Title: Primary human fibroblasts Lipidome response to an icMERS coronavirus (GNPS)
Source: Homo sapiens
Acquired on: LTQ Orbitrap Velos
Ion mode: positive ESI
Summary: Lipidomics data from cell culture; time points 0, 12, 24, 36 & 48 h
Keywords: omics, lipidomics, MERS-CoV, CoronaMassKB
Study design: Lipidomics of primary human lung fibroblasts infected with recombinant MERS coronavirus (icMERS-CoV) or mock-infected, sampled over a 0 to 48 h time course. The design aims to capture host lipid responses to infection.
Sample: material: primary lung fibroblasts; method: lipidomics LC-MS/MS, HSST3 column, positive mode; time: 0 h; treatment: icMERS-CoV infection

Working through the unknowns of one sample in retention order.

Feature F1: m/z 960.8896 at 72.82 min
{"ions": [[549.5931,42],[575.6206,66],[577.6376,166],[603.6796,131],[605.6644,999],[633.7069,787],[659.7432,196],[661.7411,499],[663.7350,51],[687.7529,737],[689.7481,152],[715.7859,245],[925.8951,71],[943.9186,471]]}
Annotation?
Ion formula C61H118NO6+; adduct and structure open. A better scan would help confirm this.

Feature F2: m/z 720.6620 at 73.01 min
{"ions": [[369.3397,999,"C26H43N+•"],[370.2122,25],[702.7362,67],[703.7660,195]]}
What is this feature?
Best ion formula, uncertain: C49H86NO2+. A better scan would help confirm this.

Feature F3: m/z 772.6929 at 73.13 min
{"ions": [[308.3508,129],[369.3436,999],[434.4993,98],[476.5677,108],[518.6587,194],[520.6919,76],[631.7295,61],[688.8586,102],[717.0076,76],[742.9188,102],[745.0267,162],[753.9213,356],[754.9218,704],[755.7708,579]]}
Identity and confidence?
Best ion formula, uncertain: C53H90NO2+.

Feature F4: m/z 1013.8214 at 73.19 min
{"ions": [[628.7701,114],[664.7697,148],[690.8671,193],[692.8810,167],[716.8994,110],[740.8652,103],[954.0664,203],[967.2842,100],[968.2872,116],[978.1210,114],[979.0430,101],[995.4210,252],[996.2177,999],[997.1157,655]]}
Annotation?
Best ion formula, uncertain: C65H109N2O6+. Another ion of the same compound would help confirm this.

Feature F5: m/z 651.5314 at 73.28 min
{"ions": [[95.0853,24,"C7H11+"],[109.1009,29,"C8H13+"],[123.1164,29,"C9H15+"],[151.1476,27,"C11H19+"],[165.1632,28,"C12H21+"],[179.1789,32,"C13H23+"],[205.1944,35,"C15H25+"],[261.2567,85,"C19H33+"],[338.3768,35],[352.3924,33],[363.2881,24,"C23H39O3+"],[405.2988,41,"C25H41O4+"],[632.7048,35],[651.5322,999,"precursor"]]}
What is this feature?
Best ion formula, uncertain: C43H71O4+.

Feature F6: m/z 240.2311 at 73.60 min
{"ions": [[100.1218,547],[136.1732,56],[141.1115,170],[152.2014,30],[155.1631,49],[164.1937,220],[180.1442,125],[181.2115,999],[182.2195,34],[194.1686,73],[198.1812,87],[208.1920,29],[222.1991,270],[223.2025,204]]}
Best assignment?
Best ion formula, uncertain: C15H30NO+. Some main peaks are unassigned, so the spectrum may be mixed.

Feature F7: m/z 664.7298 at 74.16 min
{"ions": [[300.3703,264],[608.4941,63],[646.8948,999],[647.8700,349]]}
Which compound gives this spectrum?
Reads as inorganic or metal-containing ion. A better scan would help confirm this.

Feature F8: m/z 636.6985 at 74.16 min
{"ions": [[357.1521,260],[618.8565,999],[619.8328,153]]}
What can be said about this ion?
Reads as inorganic or metal-containing ion. A better scan would help confirm this.

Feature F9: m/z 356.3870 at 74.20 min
{"ions": [[268.0735,21],[296.2818,30],[297.3026,24],[338.3771,999,"C23H48N+ (loss of H2O)"],[339.2995,221]]}
Best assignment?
Best ion formula, uncertain: C23H50NO+.

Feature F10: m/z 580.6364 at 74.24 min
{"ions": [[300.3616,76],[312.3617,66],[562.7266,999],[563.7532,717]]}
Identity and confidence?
Best ion formula, uncertain: C39H82NO+.

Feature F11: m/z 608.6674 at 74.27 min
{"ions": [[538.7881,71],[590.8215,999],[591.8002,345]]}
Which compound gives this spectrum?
Best ion formula, uncertain: C41H86NO+.

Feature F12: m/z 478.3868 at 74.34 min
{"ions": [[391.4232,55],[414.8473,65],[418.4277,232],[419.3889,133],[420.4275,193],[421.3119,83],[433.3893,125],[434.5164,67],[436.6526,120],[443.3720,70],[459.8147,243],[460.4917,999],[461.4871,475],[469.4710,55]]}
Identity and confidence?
Ion formula C29H52NO4+; adduct and structure open. A better scan would help confirm this. Some main peaks are unassigned, so the spectrum may be mixed.

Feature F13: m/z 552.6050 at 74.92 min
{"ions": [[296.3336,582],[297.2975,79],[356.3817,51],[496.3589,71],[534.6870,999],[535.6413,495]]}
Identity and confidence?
Reads as inorganic or metal-containing ion.

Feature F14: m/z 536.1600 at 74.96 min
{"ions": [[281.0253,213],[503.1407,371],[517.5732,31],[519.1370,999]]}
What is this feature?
Reads as siloxane background ion. A better scan would help confirm this.

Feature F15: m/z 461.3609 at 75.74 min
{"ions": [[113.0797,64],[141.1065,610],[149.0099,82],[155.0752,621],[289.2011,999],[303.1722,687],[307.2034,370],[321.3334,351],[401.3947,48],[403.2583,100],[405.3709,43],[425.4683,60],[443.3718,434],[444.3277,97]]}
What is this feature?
Ion formula C29H49O4+; adduct and structure open. A better scan would help confirm this. Some main peaks are unassigned, so the spectrum may be mixed.

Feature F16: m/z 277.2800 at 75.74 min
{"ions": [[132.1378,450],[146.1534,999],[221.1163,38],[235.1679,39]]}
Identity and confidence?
Unknown.

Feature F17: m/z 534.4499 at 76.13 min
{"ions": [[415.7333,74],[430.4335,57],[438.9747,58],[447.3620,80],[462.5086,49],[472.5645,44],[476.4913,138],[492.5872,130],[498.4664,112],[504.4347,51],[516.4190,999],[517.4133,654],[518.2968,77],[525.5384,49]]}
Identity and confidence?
Best ion formula, uncertain: C33H60NO4+. A better scan would help confirm this.

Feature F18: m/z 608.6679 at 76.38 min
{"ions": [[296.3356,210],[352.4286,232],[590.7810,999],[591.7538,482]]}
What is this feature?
Best ion formula, uncertain: C41H86NO+.

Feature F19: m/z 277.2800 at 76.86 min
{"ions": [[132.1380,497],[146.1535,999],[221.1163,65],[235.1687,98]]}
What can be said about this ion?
No annotation.

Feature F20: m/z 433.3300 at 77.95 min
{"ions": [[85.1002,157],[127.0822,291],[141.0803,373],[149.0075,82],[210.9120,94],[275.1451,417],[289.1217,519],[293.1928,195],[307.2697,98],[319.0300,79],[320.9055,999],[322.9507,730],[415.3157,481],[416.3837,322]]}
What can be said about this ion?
Best ion formula, uncertain: C27H45O4+. Some main peaks are unassigned, so the spectrum may be mixed.

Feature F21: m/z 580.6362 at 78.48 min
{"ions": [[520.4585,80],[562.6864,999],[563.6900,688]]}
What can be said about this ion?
Best ion formula, uncertain: C39H82NO+.

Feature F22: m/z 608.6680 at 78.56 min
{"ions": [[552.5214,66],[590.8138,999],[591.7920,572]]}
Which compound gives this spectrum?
Best ion formula, uncertain: C41H86NO+.

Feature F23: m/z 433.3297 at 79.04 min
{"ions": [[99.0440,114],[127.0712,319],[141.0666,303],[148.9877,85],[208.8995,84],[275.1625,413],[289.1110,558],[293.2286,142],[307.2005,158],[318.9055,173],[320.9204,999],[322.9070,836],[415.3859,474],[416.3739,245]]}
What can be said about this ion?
Best ion formula, uncertain: C27H45O4+. Some main peaks are unassigned, so the spectrum may be mixed.

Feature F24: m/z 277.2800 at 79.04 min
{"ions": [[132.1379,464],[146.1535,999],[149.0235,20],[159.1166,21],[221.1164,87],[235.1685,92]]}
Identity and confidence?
Not annotated.

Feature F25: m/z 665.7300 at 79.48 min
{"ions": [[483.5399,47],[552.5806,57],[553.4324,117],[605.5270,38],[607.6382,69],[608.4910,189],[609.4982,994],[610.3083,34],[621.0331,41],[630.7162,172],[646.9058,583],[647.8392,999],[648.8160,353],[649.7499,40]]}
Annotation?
Reads as inorganic or metal-containing ion.

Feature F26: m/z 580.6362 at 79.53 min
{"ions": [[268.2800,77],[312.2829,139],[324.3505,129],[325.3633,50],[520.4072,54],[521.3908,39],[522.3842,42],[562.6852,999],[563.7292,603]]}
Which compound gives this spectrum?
Reads as inorganic or metal-containing ion. A better scan would help confirm this.

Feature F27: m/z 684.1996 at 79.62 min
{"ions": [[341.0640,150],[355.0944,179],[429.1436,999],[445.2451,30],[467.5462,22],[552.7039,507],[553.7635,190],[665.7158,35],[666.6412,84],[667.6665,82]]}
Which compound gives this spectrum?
Reads as siloxane background ion. A better scan would help confirm this.

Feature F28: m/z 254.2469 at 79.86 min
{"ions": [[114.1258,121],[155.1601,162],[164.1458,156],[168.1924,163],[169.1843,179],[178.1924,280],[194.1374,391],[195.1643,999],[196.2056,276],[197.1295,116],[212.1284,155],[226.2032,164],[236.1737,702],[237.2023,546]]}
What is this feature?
Best ion formula, uncertain: C16H32NO+. Some main peaks are unassigned, so the spectrum may be mixed.

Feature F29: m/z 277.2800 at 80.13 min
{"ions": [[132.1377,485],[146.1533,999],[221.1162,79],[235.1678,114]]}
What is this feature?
Unknown.
